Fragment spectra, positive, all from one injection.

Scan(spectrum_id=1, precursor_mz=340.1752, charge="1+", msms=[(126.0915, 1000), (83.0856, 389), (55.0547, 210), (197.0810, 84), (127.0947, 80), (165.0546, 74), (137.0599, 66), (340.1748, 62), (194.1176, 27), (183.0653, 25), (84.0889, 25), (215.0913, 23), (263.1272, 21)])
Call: Tentative composition C17H26NO6+. Confidence 0.86. Observed at 3.4 min.
Annotated peaks: 55.0547 C4H7+ | 83.0856 C6H11+ | 126.0915 C7H12NO+ | 137.0599 C8H9O2+ | 165.0546 C9H9O3+ loss of C8H17NO3 | 197.0810 C10H13O4+ loss of C7H13NO2 | 340.1748 precursor

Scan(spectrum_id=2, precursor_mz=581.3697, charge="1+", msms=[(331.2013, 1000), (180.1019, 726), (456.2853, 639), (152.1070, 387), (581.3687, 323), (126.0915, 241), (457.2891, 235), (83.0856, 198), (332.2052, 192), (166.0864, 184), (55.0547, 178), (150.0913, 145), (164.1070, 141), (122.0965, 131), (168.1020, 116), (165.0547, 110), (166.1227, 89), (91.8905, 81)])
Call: Tentative composition C33H49N4O5+. Confidence 0.51. Observed at 3.4 min.
Annotated peaks: 55.0547 C4H7+ | 83.0856 C6H11+ | 122.0965 C8H12N+ | 126.0915 C7H12NO+ | 150.0913 C9H12NO+ | 152.1070 C9H14NO+ | 164.1070 C10H14NO+ | 165.0547 C9H9O3+ | 166.0864 C9H12NO2+ | 166.1227 C10H16NO+ | 168.1020 C9H14NO2+ | 180.1019 C10H14NO2+ | 331.2013 C19H27N2O3+ | 456.2853 C26H38N3O4+ loss of C7H11NO | 581.3687 precursor

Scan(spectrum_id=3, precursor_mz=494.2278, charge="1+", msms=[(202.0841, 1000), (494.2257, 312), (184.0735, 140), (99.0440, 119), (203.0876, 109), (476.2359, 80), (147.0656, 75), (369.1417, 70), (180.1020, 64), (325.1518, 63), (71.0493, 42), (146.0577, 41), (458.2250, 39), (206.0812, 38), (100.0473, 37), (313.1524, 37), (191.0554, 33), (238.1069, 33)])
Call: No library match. No formula scored well. Low-mass fragments fit 147.0656 C6H11O4+, 99.0440 C5H7O2+. Observed at 3.4 min.

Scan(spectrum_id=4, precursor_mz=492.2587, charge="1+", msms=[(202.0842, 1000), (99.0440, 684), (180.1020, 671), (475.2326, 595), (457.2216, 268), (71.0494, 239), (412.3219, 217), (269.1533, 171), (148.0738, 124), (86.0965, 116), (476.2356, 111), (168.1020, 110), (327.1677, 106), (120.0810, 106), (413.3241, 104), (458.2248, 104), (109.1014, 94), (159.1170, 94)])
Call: Tentative composition C26H38NO8+. Confidence 0.76. Observed at 3.4 min.
Annotated peaks: 71.0494 C4H7O+ | 99.0440 C5H7O2+ | 109.1014 C8H13+ | 159.1170 C12H15+ | 168.1020 C9H14NO2+ | 180.1020 C10H14NO2+ | 269.1533 C18H21O2+ | 327.1677 C16H25NO6+• | 457.2216 C26H33O7+ loss of H2O + NH3 | 475.2326 C26H35O8+ loss of NH3

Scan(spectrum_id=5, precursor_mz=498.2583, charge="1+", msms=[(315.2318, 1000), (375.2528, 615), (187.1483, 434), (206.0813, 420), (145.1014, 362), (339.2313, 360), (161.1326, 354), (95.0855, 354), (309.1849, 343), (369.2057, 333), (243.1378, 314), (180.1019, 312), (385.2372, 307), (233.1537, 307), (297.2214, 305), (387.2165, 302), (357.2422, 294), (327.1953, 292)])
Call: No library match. No formula scored well. Low-mass fragments fit 161.1326 C12H17+, 145.1014 C11H13+, 95.0855 C7H11+. Observed at 3.5 min.

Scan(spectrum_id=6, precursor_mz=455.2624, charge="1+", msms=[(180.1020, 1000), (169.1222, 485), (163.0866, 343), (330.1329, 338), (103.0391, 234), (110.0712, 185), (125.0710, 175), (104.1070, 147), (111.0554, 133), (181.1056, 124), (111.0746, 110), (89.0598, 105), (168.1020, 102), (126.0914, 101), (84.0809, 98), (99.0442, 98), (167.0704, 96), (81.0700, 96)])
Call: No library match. No formula scored well. Low-mass fragments fit 169.1222 C10H17O2+, 126.0914 C7H12NO+, 125.0710 C6H9N2O+, 111.0554 C5H7N2O+, 110.0712 C5H8N3+, 104.1070 C5H14NO+, 103.0391 C4H7O3+, 99.0442 C5H7O2+, 89.0598 C4H9O2+, 84.0809 C5H10N+, 81.0700 C6H9+. Often a marker: 110.0712 (histidine immonium); isomers are possible. Observed at 3.5 min.

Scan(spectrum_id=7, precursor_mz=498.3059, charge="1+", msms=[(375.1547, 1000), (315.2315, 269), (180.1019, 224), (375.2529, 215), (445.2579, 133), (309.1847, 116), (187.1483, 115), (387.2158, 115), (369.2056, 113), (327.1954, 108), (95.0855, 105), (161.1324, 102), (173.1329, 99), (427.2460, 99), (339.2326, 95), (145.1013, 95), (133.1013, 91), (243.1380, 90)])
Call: Ion formula C26H44NO8+; adduct and structure open. Confidence 0.94. Observed at 3.5 min.
Annotated peaks: 95.0855 C7H11+ | 133.1013 C10H13+ | 145.1013 C11H13+ | 161.1324 C12H17+ | 173.1329 C13H17+ | 180.1019 C10H14NO2+ | 187.1483 C14H19+ | 243.1380 C16H19O2+ | 315.2315 C21H31O2+ loss of C5H13NO6 | 339.2326 C23H31O2+ loss of C3H13NO6 | 369.2056 C23H29O4+ loss of C3H15NO4 | 375.2529 C23H35O4+ loss of C3H9NO4 | 387.2158 C23H31O5+ loss of C3H13NO3 | 445.2579 C26H37O6+ loss of 2 H2O + NH3

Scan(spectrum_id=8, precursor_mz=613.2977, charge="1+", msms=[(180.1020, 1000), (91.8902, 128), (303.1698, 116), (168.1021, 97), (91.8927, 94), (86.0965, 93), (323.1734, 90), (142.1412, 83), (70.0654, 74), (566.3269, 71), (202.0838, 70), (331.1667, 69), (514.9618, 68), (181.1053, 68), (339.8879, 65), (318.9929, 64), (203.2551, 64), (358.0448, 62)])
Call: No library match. No formula scored well. Low-mass fragments fit 168.1021 C9H14NO2+, 86.0965 C5H12N+, 70.0654 C4H8N+. Observed at 3.5 min.

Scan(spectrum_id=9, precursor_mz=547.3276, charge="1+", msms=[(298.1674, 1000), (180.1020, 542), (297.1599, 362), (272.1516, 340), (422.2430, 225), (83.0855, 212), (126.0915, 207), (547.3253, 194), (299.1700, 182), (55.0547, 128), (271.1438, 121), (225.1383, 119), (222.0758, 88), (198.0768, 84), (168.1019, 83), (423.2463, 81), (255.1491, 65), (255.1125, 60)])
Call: C32H43N4O4+; most likely C32H42N4O4 as [M+H]+. No structure assigned. This scan alone may not settle the call. Confidence 0.74. Observed at 3.5 min.
Annotated peaks: 55.0547 C4H7+ | 83.0855 C6H11+ | 126.0915 C7H12NO+ | 168.1019 C9H14NO2+ | 180.1020 C10H14NO2+ | 198.0768 C9H12NO4+ | 222.0758 C11H12NO4+ | 225.1383 C15H17N2+ | 255.1125 C15H15N2O2+ | 255.1491 C16H19N2O+ | 271.1438 C16H19N2O2+ | 272.1516 C16H20N2O2+• | 297.1599 C18H21N2O2+ | 298.1674 C18H22N2O2+• | 422.2430 C25H32N3O3+ loss of C7H11NO | 547.3253 precursor

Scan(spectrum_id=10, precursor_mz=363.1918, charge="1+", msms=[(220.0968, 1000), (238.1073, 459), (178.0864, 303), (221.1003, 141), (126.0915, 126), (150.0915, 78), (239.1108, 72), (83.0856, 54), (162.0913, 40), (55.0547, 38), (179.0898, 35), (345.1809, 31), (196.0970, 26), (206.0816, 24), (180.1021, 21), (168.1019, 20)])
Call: C19H27N2O5+; most likely C19H26N2O5 as [M+H]+. No structure assigned. Confidence 0.73. Observed at 3.6 min.
Annotated peaks: 83.0856 C6H11+ | 126.0915 C7H12NO+ | 150.0915 C9H12NO+ | 162.0913 C10H12NO+ | 178.0864 C10H12NO2+ loss of C9H15NO3 | 220.0968 C12H14NO3+ loss of C7H13NO2 | 238.1073 C12H16NO4+ loss of C7H11NO

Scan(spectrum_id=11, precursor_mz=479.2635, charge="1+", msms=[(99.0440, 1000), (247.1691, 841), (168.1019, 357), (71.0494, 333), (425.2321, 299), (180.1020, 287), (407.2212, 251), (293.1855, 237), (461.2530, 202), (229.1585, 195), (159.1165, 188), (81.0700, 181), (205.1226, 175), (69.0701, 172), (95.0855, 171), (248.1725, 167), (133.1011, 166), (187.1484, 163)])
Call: C26H39O8+; most likely C26H38O8 as [M+H]+. No structure assigned. Confidence 0.81. Observed at 3.6 min.
Annotated peaks: 69.0701 C5H9+ | 71.0494 C4H7O+ | 81.0700 C6H9+ | 95.0855 C7H11+ | 99.0440 C5H7O2+ | 133.1011 C10H13+ | 159.1165 C12H15+ | 187.1484 C14H19+ | 205.1226 C13H17O2+ | 229.1585 C16H21O+ | 247.1691 C16H23O2+ | 407.2212 C26H31O4+ loss of H8O4 | 425.2321 C26H33O5+ loss of 3 H2O | 461.2530 C26H37O7+ loss of H2O

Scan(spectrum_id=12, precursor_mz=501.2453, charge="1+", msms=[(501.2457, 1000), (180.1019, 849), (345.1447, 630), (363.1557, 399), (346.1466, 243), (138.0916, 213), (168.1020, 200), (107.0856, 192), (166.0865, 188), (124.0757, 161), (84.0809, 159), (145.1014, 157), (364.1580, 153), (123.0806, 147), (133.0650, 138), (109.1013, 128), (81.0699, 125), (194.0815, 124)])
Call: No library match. No formula scored well. Low-mass fragments fit 166.0865 C9H12NO2+, 145.1014 C11H13+, 138.0916 C8H12NO+, 124.0757 C7H10NO+, 123.0806 C8H11O+, 109.1013 C8H13+, 107.0856 C8H11+, 84.0809 C5H10N+, 81.0699 C6H9+. Often a marker: 84.0809 (lysine or pipecolate immonium); isomers are possible. Observed at 3.6 min.

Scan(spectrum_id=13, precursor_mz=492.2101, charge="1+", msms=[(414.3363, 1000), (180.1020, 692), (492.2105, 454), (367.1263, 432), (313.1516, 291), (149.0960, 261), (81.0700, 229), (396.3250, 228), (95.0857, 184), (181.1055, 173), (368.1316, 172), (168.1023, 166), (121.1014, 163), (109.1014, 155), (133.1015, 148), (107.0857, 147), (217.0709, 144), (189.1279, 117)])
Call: C25H31N3NaO6+; most likely C25H31N3O6 as [M+Na]+. No structure assigned. Confidence 0.77. Observed at 3.6 min.
Annotated peaks: 81.0700 C6H9+ | 95.0857 C7H11+ | 107.0857 C8H11+ | 109.1014 C8H13+ | 121.1014 C9H13+ | 133.1015 C10H13+ | 149.0960 C10H13O+ | 168.1023 C9H14NO2+ | 180.1020 C10H14NO2+ | 189.1279 C13H17O+ | 217.0709 C9H13O6+ | 313.1516 C16H22N2NaO3+ loss of C9H9NO3 | 367.1263 C18H20N2NaO5+ loss of C7H11NO | 492.2105 precursor

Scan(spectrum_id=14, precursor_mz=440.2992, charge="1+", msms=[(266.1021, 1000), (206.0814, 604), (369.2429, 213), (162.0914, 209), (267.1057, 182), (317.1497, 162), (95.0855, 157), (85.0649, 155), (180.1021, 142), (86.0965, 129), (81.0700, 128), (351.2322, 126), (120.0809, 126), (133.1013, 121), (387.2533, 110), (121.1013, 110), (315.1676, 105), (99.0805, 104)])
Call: Tentative composition C24H42NO6+. Class: Steroids and steroid derivatives. This scan alone may not settle the call. Confidence 0.88. Observed at 3.6 min.
Annotated peaks: 81.0700 C6H9+ | 85.0649 C5H9O+ | 95.0855 C7H11+ | 99.0805 C6H11O+ | 121.1013 C9H13+ | 133.1013 C10H13+ | 162.0914 C10H12NO+ | 180.1021 C10H14NO2+ | 206.0814 C11H12NO3+ | 315.1676 C15H25NO6+• | 351.2322 C24H31O2+ loss of H11NO4 | 369.2429 C24H33O3+ loss of H9NO3 | 387.2533 C24H35O4+ loss of 2 H2O + NH3

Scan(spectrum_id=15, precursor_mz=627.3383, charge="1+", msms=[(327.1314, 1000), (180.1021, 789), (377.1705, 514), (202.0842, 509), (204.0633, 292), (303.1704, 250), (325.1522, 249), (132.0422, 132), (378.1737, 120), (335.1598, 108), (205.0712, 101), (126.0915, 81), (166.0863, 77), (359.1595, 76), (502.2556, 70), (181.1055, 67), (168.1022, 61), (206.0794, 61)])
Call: C33H47N4O8+; most likely C33H46N4O8 as [M+H]+. No structure assigned. Class: Tetrapyrroles and derivatives. This scan alone may not settle the call. Confidence 0.82. Observed at 3.6 min.
Annotated peaks: 126.0915 C7H12NO+ | 166.0863 C9H12NO2+ | 168.1022 C9H14NO2+ | 180.1021 C10H14NO2+ | 303.1704 C17H23N2O3+ | 325.1522 C16H23NO6+• | 327.1314 C15H21NO7+• | 335.1598 C17H23N2O5+ | 359.1595 C19H23N2O5+ | 377.1705 C19H25N2O6+ | 502.2556 C26H36N3O7+ loss of C7H11NO

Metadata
Source: Homo sapiens
Instrument: Q Exactive
Study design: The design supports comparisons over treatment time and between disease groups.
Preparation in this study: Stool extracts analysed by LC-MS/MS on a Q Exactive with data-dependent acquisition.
Material: feces
Time: week 4
Clinical group: Crohn's disease
Dataset: Untargeted Metabolomics Samples UCSD
Accession: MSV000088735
